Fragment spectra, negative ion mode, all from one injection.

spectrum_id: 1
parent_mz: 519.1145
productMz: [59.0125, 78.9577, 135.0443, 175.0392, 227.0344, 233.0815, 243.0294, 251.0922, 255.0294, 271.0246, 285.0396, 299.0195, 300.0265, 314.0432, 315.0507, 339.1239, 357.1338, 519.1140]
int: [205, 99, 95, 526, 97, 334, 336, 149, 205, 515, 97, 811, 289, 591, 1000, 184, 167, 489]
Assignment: Tentatively isorhamnetin 3-(6''-acetylgalactoside), COc1cc(-c2oc3cc(O)cc(O)c3c(=O)c2OC2OC(COC(C)=O)C(O)C(O)C2O)ccc1O or a related isomer (C24H24O13, [M-H]-). CE 27.5.
Candidates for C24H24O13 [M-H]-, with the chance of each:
19% isorhamnetin 3-(6''-acetylgalactoside), COc1cc(-c2oc3cc(O)cc(O)c3c(=O)c2OC2OC(COC(C)=O)C(O)C(O)C2O)ccc1O
81% something else
Peaks:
m/z 227.0344 C13H7O4-
m/z 233.0815 C13H13O4-
m/z 243.0294 C13H7O5-
m/z 251.0922 C13H15O5-
m/z 314.0432 C16H10O7-•
m/z 315.0507 C16H11O7-
m/z 339.1239 C20H19O5-
m/z 519.1140 C24H23O13- (precursor)

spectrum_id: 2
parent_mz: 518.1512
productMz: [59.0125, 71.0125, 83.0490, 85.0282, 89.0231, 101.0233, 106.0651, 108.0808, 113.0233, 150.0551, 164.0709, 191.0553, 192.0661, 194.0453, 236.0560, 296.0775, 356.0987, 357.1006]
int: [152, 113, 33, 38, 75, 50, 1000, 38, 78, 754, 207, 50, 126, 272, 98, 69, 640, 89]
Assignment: Mass differences fit C6H10O5 to 356.0987, C12H20O10 to 194.0453. CE 27.5.

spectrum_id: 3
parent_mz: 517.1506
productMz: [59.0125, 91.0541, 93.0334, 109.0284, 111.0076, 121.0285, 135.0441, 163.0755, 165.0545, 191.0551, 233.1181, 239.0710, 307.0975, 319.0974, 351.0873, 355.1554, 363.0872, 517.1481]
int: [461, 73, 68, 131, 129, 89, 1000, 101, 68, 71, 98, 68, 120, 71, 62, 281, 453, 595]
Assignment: No annotation. CE 27.5.

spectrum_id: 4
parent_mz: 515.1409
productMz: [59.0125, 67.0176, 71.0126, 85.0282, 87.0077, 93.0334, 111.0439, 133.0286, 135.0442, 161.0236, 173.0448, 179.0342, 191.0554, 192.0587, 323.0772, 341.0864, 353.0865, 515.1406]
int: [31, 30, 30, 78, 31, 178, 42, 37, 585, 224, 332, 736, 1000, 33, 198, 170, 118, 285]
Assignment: Best ion formula, uncertain: C22H27O14-. This spectrum alone may not be enough to confirm it. CE 27.5.

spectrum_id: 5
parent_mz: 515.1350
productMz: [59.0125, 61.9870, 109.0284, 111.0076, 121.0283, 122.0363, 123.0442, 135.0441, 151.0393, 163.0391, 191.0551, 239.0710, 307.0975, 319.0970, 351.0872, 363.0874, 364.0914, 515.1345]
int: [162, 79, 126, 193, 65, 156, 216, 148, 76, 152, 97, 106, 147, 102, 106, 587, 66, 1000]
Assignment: By mass alone: 122.0363 C5H4N3O-. Ranked ion formulas (unconfirmed): C22H23N6O7S- (96% of fragment height). CE 27.5.

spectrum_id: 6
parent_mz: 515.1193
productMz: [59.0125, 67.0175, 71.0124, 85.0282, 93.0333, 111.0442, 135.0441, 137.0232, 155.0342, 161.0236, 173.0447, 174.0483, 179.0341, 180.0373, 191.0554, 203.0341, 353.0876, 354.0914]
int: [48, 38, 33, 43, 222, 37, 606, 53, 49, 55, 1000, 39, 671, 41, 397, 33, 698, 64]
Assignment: Best ion formula, uncertain: C25H23O12-. This spectrum alone may not be enough to confirm it. CE 27.5.

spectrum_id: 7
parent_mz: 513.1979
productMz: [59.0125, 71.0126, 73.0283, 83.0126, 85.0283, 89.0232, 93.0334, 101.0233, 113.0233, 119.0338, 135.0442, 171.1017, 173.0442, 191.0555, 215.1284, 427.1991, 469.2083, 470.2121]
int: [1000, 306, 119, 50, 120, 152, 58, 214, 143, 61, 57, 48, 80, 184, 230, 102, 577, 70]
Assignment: Mass differences fit CO2 to 469.2083, C3H2O3 to 427.1991. CE 27.5.

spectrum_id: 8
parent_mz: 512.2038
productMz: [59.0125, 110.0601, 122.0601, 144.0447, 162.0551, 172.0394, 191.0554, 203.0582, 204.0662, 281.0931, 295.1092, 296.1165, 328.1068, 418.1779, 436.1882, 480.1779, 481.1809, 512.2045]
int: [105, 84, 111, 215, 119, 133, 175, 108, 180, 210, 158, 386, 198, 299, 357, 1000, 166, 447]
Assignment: Mass differences fit CH4O to 480.1779. CE 27.5.

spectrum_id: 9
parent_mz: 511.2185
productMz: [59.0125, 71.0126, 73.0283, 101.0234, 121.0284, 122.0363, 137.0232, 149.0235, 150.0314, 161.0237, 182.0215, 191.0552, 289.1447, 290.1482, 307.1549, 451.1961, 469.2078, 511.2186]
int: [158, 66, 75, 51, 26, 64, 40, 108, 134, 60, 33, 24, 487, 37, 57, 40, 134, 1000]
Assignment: Mass differences fit C2H2O to 469.2078. By mass alone: 150.0314 C6H4N3O2-, 122.0363 C5H4N3O-. CE 27.5.

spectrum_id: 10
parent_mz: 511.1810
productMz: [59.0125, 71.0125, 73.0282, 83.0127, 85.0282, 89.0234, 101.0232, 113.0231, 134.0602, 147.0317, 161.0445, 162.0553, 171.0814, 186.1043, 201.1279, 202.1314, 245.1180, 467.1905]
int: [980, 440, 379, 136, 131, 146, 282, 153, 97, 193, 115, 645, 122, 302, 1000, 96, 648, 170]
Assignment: By mass alone: 171.0814 C12H11O-. CE 27.5.

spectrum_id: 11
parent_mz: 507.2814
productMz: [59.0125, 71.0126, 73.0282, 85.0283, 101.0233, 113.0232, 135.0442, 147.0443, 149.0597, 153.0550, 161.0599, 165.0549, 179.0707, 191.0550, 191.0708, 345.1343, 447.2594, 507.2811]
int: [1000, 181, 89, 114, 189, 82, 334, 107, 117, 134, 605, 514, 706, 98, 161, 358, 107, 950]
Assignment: Ranked ion formulas (unconfirmed): C25H39N4O7- (94% of fragment height). CE 27.5.

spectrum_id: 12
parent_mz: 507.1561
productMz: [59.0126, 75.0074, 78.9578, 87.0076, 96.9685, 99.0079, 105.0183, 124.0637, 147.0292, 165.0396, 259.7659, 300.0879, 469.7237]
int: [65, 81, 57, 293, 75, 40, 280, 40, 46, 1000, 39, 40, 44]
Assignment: Ranked ion formulas (unconfirmed): C22H29N4O6P2- (74% of fragment height). CE 27.5.

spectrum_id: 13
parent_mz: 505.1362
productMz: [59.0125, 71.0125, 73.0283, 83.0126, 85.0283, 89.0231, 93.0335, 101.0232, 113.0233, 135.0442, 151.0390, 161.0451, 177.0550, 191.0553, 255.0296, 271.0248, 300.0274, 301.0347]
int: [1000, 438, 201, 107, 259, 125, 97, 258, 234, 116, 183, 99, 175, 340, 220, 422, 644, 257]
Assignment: Ranked ion formulas (unconfirmed): C25H21N4O8- (94% of fragment height). CE 27.5.

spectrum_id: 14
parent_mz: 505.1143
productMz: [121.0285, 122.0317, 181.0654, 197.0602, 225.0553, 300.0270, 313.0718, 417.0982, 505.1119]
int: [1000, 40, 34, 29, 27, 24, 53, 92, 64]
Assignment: Best ion formula, uncertain: C27H21O10-. CE 27.5.

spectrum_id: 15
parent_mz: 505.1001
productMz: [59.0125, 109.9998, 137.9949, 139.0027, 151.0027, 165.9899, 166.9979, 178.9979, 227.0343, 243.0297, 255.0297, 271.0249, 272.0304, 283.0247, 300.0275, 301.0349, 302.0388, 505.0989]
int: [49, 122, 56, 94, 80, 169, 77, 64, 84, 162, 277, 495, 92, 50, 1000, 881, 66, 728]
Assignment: Tentatively Quercetin-3-O-glucosyl-6''-acetate, CC(=O)OCC1OC(Oc2c(-c3ccc(O)c(O)c3)oc3cc(O)cc(O)c3c2=O)C(O)C(O)C1O or a related isomer (C23H22O13, [M-H]-). Likely class: Flavonoids. CE 27.5.
Candidates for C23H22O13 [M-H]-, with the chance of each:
54% Quercetin-3-O-glucosyl-6''-acetate, CC(=O)OCC1OC(Oc2c(-c3ccc(O)c(O)c3)oc3cc(O)cc(O)c3c2=O)C(O)C(O)C1O
7% CC(=O)OC1C(Oc2c(-c3ccc(O)c(O)c3)oc3cc(O)cc(O)c3c2=O)OC(CO)C(O)C1O
39% something else
Peaks:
m/z 243.0297 C13H7O5-
m/z 300.0275 C15H8O7-•
m/z 301.0349 C15H9O7-
m/z 505.0989 C23H21O13- (precursor)

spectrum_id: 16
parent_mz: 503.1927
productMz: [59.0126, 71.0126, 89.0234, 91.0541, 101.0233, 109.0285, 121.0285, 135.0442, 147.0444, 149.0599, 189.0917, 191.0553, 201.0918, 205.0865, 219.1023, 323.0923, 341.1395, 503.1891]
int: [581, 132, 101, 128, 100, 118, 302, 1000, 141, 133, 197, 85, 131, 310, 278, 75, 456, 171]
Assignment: Ion C26H31O10-, likely [M-H]- of C26H32O10; structure open. CE 27.5.

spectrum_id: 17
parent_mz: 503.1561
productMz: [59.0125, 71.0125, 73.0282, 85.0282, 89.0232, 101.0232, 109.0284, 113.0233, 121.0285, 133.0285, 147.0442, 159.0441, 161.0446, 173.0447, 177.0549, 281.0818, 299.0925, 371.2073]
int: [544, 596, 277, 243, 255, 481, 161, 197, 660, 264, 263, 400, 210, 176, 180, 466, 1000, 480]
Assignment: Ion C25H27O11-, likely [M-H]- of C25H28O11; structure open. CE 27.5.

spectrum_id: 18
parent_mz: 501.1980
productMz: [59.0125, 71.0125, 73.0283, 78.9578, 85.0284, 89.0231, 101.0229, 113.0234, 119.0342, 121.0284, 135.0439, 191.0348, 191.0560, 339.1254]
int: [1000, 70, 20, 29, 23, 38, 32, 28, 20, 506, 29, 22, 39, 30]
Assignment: Best ion formula, uncertain: C23H33O12-. CE 27.5.

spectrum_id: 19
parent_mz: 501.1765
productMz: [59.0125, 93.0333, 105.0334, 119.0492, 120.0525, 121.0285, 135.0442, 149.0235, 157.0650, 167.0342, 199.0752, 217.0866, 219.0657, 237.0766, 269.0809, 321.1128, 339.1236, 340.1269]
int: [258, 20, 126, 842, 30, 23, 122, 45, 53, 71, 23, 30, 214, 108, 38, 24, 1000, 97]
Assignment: Ion C26H29O10-, likely [M-H]- of C26H30O10; structure open. CE 27.5.

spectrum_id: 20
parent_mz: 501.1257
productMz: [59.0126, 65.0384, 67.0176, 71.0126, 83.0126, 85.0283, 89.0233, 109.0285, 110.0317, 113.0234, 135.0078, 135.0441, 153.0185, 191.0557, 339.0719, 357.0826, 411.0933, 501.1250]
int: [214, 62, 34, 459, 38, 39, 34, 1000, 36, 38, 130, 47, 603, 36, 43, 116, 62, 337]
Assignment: Ranked ion formulas (unconfirmed): C22H21N4O10- (90% of fragment height). CE 27.5.

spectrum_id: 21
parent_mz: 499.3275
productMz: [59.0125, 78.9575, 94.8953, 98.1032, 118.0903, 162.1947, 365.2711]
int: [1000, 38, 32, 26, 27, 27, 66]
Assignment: Best ion formula, uncertain: C27H47O8-. CE 27.5.

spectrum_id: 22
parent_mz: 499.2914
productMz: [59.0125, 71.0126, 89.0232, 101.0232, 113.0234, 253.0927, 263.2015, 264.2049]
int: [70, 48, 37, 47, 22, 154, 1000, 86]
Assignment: Ion C26H43O9-, likely [M-H]- of C26H44O9; structure open. CE 27.5.
Peaks:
m/z 253.0927 C9H17O8-
m/z 263.2015 C17H27O2-

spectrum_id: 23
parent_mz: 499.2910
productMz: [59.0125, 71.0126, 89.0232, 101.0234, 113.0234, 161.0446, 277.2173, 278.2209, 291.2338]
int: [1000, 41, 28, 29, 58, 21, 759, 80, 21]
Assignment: Best ion formula, uncertain: C26H43O9-. This spectrum alone may not be enough to confirm it. CE 27.5.

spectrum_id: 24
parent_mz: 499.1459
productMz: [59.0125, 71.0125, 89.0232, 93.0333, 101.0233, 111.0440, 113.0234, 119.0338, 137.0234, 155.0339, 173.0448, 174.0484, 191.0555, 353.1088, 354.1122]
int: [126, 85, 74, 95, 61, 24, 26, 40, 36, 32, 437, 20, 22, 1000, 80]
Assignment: Ranked ion formulas (unconfirmed): C24H24FN4O5S- (100% of fragment height). CE 27.5.

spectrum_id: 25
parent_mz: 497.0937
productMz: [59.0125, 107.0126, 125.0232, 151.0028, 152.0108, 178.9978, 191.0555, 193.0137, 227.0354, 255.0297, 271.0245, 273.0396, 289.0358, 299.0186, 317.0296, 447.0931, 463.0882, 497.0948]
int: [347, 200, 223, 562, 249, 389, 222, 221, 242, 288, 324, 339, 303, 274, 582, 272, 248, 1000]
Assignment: Ion C21H21O14-, likely [M-H]- of C21H22O14; structure open. CE 27.5.

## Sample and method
Source given for the study: Morus alba
MS platform: Q Exactive
Project: Reference metabolome of Morus alba, several tissues, redundant spectra removed
